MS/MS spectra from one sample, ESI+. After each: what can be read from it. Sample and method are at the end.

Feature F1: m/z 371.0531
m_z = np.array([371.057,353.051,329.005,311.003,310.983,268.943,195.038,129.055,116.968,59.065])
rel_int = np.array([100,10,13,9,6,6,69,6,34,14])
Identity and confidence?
Likely metal adduct ion. Observed at 5.6 min.

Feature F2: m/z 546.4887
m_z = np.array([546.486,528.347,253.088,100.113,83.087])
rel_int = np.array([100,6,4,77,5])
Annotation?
Small ions: 100.113 C6H14N+. Ranked ion formulas (unconfirmed): C35H64NO3+ (score 0.39, explains 60%). Observed at 5.6 min.

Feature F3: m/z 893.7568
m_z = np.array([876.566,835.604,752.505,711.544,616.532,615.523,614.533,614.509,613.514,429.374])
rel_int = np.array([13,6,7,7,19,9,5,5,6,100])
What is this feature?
Tentative composition C58H101O6+. Observed at 5.6 min.

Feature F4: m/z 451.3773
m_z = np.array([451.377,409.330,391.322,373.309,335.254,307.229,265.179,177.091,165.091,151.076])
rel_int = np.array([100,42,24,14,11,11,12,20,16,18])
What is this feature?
Mass differences fit C3H6 to 409.330. Tentative composition C28H51O4+. A better scan would help confirm this. Observed at 5.7 min.

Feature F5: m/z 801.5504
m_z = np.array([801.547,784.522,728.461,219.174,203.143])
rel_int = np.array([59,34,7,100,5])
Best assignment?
[M+NH4]+ of C48H69N3O6; best candidate, uncertain: Irganox 3114, CC(C)(C)c1cc(Cn2c(=O)n(Cc3cc(C(C)(C)C)c(O)c(C(C)(C)C)c3)c(=O)n(Cc3cc(C(C)(C)C)c(O)c(C(C)(C)C)c3)c2=O)cc(C(C)(C)C)c1O. Likely class: Benzene and substituted derivatives. Observed at 5.7 min.
Chance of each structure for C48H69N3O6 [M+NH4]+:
- Irganox 3114, CC(C)(C)c1cc(Cn2c(=O)n(Cc3cc(C(C)(C)C)c(O)c(C(C)(C)C)c3)c(=O)n(Cc3cc(C(C)(C)C)c(O)c(C(C)(C)C)c3)c2=O)cc(C(C)(C)C)c1O (0.66)
- something else (0.34)

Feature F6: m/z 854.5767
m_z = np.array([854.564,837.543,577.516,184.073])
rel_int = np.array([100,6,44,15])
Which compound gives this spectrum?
Tentative composition C43H85NO13P+. Observed at 5.8 min.

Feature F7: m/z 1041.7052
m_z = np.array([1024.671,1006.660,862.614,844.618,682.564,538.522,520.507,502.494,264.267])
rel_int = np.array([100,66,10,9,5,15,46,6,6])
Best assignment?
Likely formula C52H97NO18 ([M+NH4]+, ion C52H101N2O18+). Observed at 5.8 min.

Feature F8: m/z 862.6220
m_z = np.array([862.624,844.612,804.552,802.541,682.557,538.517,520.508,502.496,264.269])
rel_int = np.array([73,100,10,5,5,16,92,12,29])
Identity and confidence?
Mass differences fit H2O to 844.612, C12H20O10 to 538.517. Main product ions: 844.612 C46H86NO12+, 520.508 C34H66NO2+. A weak lead: Hex2Cer 34:1;O2, C46H87NO13, [M+H]+. Observed at 6.0 min.

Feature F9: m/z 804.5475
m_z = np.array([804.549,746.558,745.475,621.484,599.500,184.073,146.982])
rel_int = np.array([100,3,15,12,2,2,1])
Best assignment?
Mass differences fit C3H9N to 745.475. Likely formula C44H80NO8P ([M+Na]+, ion C44H80NNaO8P+). Likely class: Glycerophospholipids. Observed at 6.1 min.

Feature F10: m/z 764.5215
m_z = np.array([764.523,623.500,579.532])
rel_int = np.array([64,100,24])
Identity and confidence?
The ion is C43H75NO8P+. Observed at 6.3 min.

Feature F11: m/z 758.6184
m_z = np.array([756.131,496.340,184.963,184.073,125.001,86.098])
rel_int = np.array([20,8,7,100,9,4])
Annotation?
Likely formula C42H81N2O6P ([M+NH4]+, ion C42H85N3O6P+). Observed at 6.5 min.

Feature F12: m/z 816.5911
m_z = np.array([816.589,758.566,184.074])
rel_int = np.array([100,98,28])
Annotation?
Likely formula C48H82NO7P ([M+H]+, ion C48H83NO7P+). Likely class: Glycerophospholipids. A better scan would help confirm this. Observed at 6.6 min.

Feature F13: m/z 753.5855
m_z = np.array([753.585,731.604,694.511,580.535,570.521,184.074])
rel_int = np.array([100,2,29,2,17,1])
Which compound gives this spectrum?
Likely the lipid SM 36:1;O2 (C41H83N2O6P, [M+Na]+). Observed at 6.6 min.

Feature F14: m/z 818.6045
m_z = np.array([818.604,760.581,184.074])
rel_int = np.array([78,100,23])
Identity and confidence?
Likely formula C48H84NO7P ([M+H]+, ion C48H85NO7P+). Observed at 6.7 min.

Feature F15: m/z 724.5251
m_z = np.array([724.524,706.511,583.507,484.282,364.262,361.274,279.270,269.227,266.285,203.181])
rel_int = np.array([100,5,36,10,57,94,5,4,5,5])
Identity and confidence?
Mass differences fit C2H8NO4P to 583.507. A weak lead: PE O-36:5, C41H74NO7P, [M+H]+. Observed at 6.8 min.

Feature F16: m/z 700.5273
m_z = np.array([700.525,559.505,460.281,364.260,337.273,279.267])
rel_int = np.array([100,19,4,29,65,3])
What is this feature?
Fragments: 460.281 C23H43NO6P+, 364.260 C18H39NO4P+, 337.273 C21H37O3+, 279.267 C19H35O+. A weak lead: PE O-34:3, C39H74NO7P, [M+H]+. Observed at 6.8 min.

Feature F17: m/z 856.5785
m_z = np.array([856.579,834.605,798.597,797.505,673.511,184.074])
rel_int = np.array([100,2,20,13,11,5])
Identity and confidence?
Mass differences fit C3H9N to 797.505. The ion is C48H84NNaO8P+. Likely class: Glycerophospholipids. Observed at 6.9 min.

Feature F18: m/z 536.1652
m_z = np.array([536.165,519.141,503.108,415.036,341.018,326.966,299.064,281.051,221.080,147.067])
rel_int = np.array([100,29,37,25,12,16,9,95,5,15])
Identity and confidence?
Likely siloxane background ion. Observed at 7.0 min.

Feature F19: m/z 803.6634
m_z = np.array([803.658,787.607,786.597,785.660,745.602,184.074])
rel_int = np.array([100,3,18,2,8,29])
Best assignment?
Main product ions: 785.660 C45H90N2O6P+, 184.074 C5H15NO4P+. Likely formula C45H91N2O7P ([M+H]+, ion C45H92N2O7P+). Observed at 7.0 min.

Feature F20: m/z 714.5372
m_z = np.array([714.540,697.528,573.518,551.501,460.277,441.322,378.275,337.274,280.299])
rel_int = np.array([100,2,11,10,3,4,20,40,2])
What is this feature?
Mass differences fit C2H8NO4P to 573.518. Fragment formulas: 551.501 C35H67O4+, 378.275 C19H41NO4P+, 337.274 C21H37O3+, 280.299 C19H38N+. Tentative composition C40H77NO7P+. Observed at 7.1 min.

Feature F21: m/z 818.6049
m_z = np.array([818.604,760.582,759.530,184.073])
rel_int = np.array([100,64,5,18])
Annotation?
Main product ions: 759.530 C45H76O7P+, 184.073 C5H15NO4P+. Likely the lipid PC O-40:7 (C48H84NO7P, [M+H]+). Observed at 7.2 min.

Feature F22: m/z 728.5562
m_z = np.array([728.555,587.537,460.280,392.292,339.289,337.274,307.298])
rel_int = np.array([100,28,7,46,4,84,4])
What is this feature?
Mass differences fit C2H8NO4P to 587.537. A weak lead: PE O-36:3, C41H78NO7P, [M+H]+. Observed at 7.4 min.

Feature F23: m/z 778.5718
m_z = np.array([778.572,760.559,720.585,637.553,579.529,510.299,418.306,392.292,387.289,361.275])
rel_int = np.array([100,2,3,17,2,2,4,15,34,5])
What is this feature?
Mass differences fit C2H8NO4P to 637.553. Assigned ions: 510.299 C27H45NO6P+, 418.306 C22H45NO4P+, 387.289 C25H39O3+, 361.275 C23H37O3+. A weak lead: PE O-40:6, C45H80NO7P, [M+H]+. Observed at 7.4 min.

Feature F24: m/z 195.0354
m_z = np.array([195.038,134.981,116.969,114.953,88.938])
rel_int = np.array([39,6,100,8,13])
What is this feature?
Likely inorganic or metal-containing ion. Observed at 7.6 min.

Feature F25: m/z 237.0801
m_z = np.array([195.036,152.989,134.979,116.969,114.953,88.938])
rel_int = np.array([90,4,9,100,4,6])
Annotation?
Probably not a sample metabolite as such: calcium adduct ion, CaC8H21O3S+. Observed at 7.6 min.

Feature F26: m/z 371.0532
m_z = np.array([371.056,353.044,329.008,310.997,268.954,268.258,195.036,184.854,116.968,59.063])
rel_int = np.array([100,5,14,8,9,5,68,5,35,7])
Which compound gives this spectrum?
Likely metal adduct ion. Observed at 7.6 min.

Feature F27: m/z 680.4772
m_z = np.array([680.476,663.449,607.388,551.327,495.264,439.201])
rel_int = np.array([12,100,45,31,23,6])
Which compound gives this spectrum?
The ion is C42H67NO4P+. Observed at 7.7 min.

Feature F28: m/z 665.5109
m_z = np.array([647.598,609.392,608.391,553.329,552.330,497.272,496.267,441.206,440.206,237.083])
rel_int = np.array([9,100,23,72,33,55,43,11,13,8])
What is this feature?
The ion is C41H70NaO5+. This ion alone may not settle the call. Observed at 7.7 min.

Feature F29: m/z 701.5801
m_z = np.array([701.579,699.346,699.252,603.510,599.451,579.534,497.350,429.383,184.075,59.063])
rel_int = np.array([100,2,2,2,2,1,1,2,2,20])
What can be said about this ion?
The ion is C43H77N2O5+. This ion alone may not settle the call. Observed at 7.7 min.

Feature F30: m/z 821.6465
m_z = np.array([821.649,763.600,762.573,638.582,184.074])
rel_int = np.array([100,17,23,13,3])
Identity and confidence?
Mass differences fit C3H9N to 762.573. Likely the lipid SM 41:2;O2 (C46H91N2O6P, [M+Na]+). Observed at 7.8 min.

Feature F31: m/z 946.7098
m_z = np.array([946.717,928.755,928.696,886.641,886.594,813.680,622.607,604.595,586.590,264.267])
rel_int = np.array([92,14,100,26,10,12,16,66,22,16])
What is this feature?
Mass differences fit C12H20O10 to 622.607. Fragments: 813.680 C48H93O9+, 586.590 C40H76NO+, 264.267 C18H34N+. Tentative composition C52H100NO13+. Observed at 7.8 min.

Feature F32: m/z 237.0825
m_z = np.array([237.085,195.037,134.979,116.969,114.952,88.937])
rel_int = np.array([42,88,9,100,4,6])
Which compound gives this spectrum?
Probably not a sample metabolite as such: calcium adduct ion, CaC8H21O3S+. Observed at 7.8 min.

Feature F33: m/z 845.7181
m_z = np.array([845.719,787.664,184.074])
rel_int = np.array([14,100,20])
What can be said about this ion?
Tentative composition C48H97N2O9+. This ion alone may not settle the call. Observed at 7.8 min.

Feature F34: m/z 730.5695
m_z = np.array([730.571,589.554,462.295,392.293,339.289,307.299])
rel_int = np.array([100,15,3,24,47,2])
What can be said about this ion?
Mass differences fit C2H8NO4P to 589.554. Fragments: 589.554 C39H73O3+, 462.295 C23H45NO6P+, 339.289 C21H39O3+, 307.299 C21H39O+. A weak lead: PE O-36:2, C41H80NO7P, [M+H]+. Observed at 7.8 min.

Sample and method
Organism or sample type: Homo sapiens
This injection: material: fasted plasma; method: positive mode QTOF; clinical group: healthy control
Title: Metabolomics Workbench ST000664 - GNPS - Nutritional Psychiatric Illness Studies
Tags: Metabolomics Workbench, ST000664, MS analysis
